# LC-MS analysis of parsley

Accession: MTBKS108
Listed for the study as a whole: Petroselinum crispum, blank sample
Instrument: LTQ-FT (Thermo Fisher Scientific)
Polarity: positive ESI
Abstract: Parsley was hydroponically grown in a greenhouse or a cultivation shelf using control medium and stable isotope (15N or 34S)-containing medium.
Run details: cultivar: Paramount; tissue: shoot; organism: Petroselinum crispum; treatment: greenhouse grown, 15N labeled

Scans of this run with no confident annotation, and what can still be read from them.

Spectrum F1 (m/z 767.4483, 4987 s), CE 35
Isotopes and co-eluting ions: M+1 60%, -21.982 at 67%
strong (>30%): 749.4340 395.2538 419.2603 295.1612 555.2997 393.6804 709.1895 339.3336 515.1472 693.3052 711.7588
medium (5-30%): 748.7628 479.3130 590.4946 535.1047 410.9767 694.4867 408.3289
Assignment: No confident formula. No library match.

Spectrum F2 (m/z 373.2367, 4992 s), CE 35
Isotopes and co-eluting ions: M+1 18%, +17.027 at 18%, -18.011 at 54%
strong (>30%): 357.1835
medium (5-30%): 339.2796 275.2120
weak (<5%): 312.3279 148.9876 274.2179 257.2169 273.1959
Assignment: Tentative composition C23H33O4+. A better scan would help confirm this. Some main peaks are unassigned, so the spectrum may be mixed.

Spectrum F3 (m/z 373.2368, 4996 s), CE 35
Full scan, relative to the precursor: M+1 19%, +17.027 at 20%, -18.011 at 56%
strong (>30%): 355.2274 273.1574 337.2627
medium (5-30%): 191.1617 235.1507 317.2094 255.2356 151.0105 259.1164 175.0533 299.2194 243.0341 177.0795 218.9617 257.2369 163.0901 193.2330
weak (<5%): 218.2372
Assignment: Tentative composition C23H33O4+. Some main peaks are unassigned, so the spectrum may be mixed.
